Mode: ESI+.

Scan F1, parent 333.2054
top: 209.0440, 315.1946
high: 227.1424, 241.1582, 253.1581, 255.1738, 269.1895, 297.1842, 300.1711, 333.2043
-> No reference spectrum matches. Formula: undetermined. It comes off at 2491 s.

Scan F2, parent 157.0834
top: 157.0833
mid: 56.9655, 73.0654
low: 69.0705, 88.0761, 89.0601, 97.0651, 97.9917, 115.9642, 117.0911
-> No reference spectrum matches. Formula: undetermined. By mass alone: 117.0911 C6H13O2+. It comes off at 2486 s.

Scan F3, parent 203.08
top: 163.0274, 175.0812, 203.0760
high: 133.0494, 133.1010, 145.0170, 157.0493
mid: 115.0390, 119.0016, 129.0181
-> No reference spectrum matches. Formula: undetermined. By mass alone: 157.0493 C7H9O4+, 133.0494 C5H9O4+, 129.0181 C5H5O4+. It comes off at 2492 s.

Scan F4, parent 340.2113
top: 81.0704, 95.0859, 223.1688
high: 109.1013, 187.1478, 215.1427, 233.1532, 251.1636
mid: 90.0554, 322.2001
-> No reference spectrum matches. Formula: undetermined. By mass alone: 109.1013 C8H13+, 95.0859 C7H11+. It comes off at 2487 s.

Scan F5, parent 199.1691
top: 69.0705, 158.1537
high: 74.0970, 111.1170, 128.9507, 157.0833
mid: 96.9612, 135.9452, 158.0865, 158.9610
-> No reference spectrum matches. Formula: undetermined. By mass alone: 158.1537 C9H20NO+, 111.1170 C8H15+. It comes off at 2483 s.

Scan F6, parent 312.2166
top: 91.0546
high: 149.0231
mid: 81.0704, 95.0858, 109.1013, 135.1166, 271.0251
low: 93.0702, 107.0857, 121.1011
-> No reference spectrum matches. Formula: undetermined. By mass alone: 135.1166 C10H15+, 109.1013 C8H13+, 95.0858 C7H11+, 91.0546 C7H7+. Possible markers: 91.0546 (benzyl or tropylium). It comes off at 2497 s.

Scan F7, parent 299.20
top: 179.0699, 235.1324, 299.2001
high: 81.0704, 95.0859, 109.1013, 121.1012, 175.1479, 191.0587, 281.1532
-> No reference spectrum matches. Formula: undetermined. By mass alone: 121.1012 C9H13+, 109.1013 C8H13+, 95.0859 C7H11+. It comes off at 2481 s.

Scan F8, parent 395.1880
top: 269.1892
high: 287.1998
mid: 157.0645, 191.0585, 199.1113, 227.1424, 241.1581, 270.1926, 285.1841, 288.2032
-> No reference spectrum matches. Formula: undetermined. It comes off at 2497 s.

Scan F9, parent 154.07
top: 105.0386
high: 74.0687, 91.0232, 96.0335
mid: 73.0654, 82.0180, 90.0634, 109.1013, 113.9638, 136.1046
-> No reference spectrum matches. Formula: undetermined. It comes off at 2474 s.

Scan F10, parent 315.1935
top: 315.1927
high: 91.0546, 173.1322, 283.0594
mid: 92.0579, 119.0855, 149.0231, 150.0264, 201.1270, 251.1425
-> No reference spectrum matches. Formula: undetermined. By mass alone: 173.1322 C13H17+, 119.0855 C9H11+, 91.0546 C7H7+. Possible markers: 91.0546 (benzyl or tropylium). It comes off at 2499 s.

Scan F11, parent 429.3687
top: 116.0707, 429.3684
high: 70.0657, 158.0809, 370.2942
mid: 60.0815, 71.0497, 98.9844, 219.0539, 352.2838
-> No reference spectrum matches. Formula: undetermined. By mass alone: 158.0809 C7H12NO3+, 116.0707 C5H10NO2+. It comes off at 2485 s.

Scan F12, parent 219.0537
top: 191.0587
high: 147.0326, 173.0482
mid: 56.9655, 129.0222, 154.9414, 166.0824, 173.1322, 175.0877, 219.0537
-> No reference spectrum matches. Formula: undetermined. It comes off at 2495 s.

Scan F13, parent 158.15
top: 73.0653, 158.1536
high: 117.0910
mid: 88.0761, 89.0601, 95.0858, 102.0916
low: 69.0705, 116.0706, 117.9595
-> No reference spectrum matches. Formula: undetermined. It comes off at 2481 s.

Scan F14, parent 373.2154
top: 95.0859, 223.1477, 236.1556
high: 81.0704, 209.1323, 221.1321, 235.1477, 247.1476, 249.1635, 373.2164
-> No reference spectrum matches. Formula: undetermined. By mass alone: 95.0859 C7H11+. It comes off at 2488 s.

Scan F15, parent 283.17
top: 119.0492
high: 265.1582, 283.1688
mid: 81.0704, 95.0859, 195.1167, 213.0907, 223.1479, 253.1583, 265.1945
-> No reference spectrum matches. Formula: undetermined. It comes off at 2482 s.

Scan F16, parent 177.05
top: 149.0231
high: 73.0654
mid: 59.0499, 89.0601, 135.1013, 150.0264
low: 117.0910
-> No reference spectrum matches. Formula: undetermined. It comes off at 2491 s.

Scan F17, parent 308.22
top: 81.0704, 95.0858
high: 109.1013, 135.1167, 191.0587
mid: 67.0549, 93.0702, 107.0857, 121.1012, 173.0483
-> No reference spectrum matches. Formula: undetermined. By mass alone: 135.1167 C10H15+, 109.1013 C8H13+, 107.0857 C8H11+, 95.0858 C7H11+, 93.0702 C7H9+. It comes off at 2481 s.

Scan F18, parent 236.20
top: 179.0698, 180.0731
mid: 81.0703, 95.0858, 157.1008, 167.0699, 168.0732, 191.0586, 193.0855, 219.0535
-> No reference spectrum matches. Formula: undetermined. By mass alone: 95.0858 C7H11+. It comes off at 2485 s.

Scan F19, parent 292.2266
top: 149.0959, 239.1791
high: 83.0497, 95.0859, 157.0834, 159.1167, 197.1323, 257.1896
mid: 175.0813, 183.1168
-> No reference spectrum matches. Formula: undetermined. By mass alone: 159.1167 C12H15+, 149.0959 C10H13O+. It comes off at 2493 s.

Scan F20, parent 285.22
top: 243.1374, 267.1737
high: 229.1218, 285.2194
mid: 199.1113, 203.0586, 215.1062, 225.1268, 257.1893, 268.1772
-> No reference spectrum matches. Formula: undetermined. It comes off at 2498 s.

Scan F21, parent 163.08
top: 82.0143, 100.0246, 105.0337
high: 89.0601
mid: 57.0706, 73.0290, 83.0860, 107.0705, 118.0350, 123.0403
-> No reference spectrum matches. Formula: undetermined. It comes off at 2494 s.

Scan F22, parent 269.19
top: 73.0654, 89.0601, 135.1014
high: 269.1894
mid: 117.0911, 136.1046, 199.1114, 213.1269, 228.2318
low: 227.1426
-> Possibly a dimer of the ion at 135.1014. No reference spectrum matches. Formula: undetermined. By mass alone: 135.1014 C6H15O3+. It comes off at 2492 s.

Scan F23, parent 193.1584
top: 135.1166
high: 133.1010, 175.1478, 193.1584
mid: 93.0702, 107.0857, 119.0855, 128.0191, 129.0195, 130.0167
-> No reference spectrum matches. Formula: undetermined. By mass alone: 135.1166 C10H15+, 133.1010 C10H13+, 119.0855 C9H11+, 107.0857 C8H11+, 93.0702 C7H9+. It comes off at 2478 s.

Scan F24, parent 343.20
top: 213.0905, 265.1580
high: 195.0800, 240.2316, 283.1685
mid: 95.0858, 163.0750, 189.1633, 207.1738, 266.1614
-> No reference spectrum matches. Formula: undetermined. By mass alone: 95.0858 C7H11+. It comes off at 2492 s.

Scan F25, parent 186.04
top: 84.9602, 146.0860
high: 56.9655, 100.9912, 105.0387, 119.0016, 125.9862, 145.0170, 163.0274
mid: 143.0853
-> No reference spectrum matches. Formula: undetermined. It comes off at 2490 s.

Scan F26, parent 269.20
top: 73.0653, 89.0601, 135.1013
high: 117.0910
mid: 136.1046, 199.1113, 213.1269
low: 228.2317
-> Possibly a dimer of the ion at 135.1013. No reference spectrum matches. Formula: undetermined. It comes off at 2488 s.

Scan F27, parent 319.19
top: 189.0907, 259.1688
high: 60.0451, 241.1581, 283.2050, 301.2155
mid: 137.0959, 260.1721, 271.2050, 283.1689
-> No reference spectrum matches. Formula: undetermined. By mass alone: 137.0959 C9H13O+. It comes off at 2479 s.

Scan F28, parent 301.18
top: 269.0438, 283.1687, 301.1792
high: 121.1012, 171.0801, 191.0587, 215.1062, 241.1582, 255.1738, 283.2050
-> Probably not a sample metabolite as such: calcium adduct ion, CaC11H30N2O3Na+. Confidence 0.56. It comes off at 2488 s.

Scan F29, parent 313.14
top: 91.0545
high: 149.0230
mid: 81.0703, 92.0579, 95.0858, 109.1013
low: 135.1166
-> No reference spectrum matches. Formula: undetermined. By mass alone: 109.1013 C8H13+, 95.0858 C7H11+, 91.0545 C7H7+. Possible markers: 91.0545 (benzyl or tropylium). It comes off at 2500 s.

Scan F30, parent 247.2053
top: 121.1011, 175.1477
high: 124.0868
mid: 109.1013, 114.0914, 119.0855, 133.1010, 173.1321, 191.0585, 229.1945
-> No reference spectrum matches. Formula: undetermined. By mass alone: 173.1321 C13H17+, 133.1010 C10H13+, 121.1011 C9H13+, 119.0855 C9H11+, 109.1013 C8H13+. It comes off at 2475 s.

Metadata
Organism: Aspergillus wentii
Mass spectrometer: Q Exactive
Title: FAC-MS A terreus
